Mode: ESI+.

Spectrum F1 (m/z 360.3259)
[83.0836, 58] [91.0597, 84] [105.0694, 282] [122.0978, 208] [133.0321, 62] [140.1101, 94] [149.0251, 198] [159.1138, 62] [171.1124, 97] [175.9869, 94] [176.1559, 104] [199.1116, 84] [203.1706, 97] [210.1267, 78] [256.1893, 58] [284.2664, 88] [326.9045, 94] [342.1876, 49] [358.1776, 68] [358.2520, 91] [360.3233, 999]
Fragments with one fitting formula: 105.0694 C8H9+. Formula: undetermined. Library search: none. Elutes at 666 s.

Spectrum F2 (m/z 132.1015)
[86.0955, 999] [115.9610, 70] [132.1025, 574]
Best ion formula, uncertain: C6H14NO2+. A better scan would help confirm this. (p = 0.71). Elutes at 667 s.
Possible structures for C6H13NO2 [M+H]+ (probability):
- Isoleucine, CCC(C)C(N)C(=O)O: 0.19
- Leucine, CC(C)CC(N)C(=O)O: 0.03
- something else: 0.78
Annotated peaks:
- 86.0955 = C5H12N+ (loss of CH2O2)
- 132.1025 = C6H14NO2+ precursor

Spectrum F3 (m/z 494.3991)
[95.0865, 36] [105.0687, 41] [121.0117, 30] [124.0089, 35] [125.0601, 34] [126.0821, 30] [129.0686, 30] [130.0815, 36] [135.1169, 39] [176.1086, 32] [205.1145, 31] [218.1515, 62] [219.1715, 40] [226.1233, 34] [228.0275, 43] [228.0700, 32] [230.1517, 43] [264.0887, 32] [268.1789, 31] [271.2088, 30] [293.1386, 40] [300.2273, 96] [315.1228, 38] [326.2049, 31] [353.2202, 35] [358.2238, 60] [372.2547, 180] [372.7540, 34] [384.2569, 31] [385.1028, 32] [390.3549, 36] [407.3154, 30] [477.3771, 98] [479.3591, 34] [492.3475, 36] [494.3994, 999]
Fragments with one fitting formula: 135.1169 C10H15+, 125.0601 C7H9O2+. Formula: undetermined. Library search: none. Elutes at 668 s.

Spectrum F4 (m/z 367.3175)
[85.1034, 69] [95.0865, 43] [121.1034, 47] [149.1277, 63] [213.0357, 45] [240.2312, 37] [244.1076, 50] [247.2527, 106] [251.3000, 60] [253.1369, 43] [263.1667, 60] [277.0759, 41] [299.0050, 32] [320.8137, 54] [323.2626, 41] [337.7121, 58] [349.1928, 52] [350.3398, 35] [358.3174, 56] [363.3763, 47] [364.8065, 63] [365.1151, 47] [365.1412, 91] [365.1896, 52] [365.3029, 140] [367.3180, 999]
Best ion formula, uncertain: C21H44NaO3+. A better scan would help confirm this. Elutes at 669 s.

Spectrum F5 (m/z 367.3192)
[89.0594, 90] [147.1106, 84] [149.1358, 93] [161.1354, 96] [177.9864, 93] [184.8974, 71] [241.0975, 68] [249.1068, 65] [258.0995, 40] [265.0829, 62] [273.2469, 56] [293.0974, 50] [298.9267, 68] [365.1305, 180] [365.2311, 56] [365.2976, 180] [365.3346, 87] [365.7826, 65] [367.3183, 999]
Best ion formula, uncertain: C21H44NaO3+. A better scan would help confirm this. Elutes at 670 s.

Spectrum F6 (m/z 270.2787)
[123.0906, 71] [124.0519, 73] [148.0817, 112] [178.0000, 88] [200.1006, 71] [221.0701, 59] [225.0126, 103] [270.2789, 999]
Ion formula C17H36NO+; adduct and structure open. A better scan would help confirm this. Elutes at 670 s.

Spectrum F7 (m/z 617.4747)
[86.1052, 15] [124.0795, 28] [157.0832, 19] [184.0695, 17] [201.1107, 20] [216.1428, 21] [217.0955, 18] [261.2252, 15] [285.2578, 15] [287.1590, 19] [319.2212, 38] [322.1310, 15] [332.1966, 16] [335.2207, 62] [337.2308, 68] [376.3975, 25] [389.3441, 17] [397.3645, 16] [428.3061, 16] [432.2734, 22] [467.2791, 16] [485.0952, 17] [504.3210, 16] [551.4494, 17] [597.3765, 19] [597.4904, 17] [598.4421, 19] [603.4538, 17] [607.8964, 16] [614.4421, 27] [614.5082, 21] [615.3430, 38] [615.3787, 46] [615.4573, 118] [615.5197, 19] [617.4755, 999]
Best ion formula, uncertain: C36H66NaO6+. Elutes at 671 s.

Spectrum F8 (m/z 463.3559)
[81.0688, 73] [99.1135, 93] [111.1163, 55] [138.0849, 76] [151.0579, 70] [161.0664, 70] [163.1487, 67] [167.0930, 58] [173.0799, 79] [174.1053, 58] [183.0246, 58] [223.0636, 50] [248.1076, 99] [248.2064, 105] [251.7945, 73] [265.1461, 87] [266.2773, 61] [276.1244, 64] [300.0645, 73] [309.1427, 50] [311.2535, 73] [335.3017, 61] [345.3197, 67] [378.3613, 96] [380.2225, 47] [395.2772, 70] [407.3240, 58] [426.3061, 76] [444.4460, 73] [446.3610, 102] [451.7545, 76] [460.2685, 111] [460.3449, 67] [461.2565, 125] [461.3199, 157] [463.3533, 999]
Fragments with one fitting formula: 167.0930 C7H11N4O+, 163.1487 C12H19+, 111.1163 C8H15+. Formula: undetermined. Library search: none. Elutes at 671 s.

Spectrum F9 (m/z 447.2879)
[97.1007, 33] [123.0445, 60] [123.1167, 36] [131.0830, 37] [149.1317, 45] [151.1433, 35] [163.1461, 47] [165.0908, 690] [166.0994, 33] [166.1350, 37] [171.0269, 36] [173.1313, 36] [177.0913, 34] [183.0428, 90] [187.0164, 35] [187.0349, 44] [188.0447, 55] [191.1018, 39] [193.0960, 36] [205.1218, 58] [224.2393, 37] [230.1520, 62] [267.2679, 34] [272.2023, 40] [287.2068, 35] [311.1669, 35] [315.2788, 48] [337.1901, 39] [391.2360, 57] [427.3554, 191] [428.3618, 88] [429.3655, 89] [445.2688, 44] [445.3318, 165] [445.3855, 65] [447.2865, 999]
Best ion formula, uncertain: C28H40NaO3+. This ion alone may not settle the call. (p = 0.70). Elutes at 674 s.
Annotated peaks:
- 97.1007 = C7H13+
- 123.0445 = C7H7O2+
- 123.1167 = C9H15+
- 149.1317 = C11H17+
- 165.0908 = C10H13O2+
- 177.0913 = C11H13O2+
- 205.1218 = C13H17O2+
- 267.2679 = C18H35O+
- 447.2865 = C28H40NaO3+ precursor

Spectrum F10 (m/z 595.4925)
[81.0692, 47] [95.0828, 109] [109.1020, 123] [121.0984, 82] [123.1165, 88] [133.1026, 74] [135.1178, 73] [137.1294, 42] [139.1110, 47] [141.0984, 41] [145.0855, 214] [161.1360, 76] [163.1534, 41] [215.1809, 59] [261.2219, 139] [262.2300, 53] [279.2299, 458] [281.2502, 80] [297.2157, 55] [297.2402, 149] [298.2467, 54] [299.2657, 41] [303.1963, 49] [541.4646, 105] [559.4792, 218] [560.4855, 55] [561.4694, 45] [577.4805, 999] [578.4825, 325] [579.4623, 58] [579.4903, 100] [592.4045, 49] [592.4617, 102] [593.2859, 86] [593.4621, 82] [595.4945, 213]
Ion formula C36H67O6+; adduct and structure open. A better scan would help confirm this. Elutes at 674 s.

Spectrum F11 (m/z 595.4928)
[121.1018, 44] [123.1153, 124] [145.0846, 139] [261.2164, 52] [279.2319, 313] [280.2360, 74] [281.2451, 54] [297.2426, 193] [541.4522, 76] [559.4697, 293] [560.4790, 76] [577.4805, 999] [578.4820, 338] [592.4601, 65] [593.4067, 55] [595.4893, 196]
Ion formula C36H67O6+; adduct and structure open. A better scan would help confirm this. (p = 0.91). Elutes at 675 s.
Annotated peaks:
- 121.1018 = C9H13+
- 279.2319 = C18H31O2+
- 297.2426 = C18H33O3+
- 577.4805 = C36H65O5+ (loss of H2O)
- 595.4893 = C36H67O6+ precursor

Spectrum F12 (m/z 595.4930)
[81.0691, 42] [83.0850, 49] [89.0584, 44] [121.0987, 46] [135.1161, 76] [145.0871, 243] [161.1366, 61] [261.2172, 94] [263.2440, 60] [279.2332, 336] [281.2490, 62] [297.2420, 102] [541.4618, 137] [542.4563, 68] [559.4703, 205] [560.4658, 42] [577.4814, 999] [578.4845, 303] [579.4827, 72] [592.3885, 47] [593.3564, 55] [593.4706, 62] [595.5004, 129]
Best ion formula, uncertain: C36H67O6+. A better scan would help confirm this. (p = 0.86). Elutes at 676 s.
Annotated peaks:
- 81.0691 = C6H9+
- 83.0850 = C6H11+
- 135.1161 = C10H15+
- 297.2420 = C18H33O3+
- 541.4618 = C36H61O3+ (loss of 3 H2O)
- 559.4703 = C36H63O4+ (loss of 2 H2O)
- 577.4814 = C36H65O5+ (loss of H2O)

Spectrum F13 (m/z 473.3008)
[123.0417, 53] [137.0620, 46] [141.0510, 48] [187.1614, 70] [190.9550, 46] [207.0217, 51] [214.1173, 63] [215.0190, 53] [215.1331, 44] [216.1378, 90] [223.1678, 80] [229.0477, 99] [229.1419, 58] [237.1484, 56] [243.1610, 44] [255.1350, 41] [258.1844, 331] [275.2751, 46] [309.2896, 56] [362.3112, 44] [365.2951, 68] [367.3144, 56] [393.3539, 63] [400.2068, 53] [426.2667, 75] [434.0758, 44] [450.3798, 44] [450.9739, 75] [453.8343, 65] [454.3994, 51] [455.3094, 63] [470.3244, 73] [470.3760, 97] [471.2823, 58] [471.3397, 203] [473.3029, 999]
Best ion formula, uncertain: C27H41N2O5+. Elutes at 679 s.

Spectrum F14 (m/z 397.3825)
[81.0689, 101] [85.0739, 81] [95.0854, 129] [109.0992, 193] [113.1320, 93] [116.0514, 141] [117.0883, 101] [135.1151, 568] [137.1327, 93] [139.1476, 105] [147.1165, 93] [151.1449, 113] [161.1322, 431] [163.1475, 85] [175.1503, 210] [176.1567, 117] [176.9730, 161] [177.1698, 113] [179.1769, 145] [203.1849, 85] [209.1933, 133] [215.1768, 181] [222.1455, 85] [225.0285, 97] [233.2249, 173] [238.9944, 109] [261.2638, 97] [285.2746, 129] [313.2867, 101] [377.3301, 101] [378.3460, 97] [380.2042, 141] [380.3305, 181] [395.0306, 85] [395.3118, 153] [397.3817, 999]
Best ion formula, uncertain: C29H49+. Some main peaks are unassigned, so the spectrum may be mixed. Elutes at 680 s.

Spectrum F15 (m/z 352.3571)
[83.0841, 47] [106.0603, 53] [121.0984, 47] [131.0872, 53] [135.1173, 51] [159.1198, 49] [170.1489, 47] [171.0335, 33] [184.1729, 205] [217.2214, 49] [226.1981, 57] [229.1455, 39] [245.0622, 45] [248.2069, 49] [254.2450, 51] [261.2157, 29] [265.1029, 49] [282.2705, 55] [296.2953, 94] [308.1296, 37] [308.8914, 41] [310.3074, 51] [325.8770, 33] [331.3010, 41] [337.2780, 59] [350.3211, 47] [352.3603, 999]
Neutral losses: C4H8 to 296.2953. Fragments with one fitting formula: 135.1173 C10H15+. Formula: undetermined. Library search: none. Elutes at 685 s.

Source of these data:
Species: Mus musculus
Instrument: maXis
Study design: Fecal metabolomics of mice on high-fat or normal chow diet across NAFLD, NASH and HCC models, including knockouts of immune genes (Iga, Cd8a, Rag1) and antibiotic treatment. The design compares immune-deficient mice with wild-type controls and diets.
Strain: FVB
Health: no IgA
Material: feces
Extract: ethanol-water (9:1)
Time: 4 months
Method: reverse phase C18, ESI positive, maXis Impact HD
Antibiotics: none
Treatment: normal chow diet
Dataset: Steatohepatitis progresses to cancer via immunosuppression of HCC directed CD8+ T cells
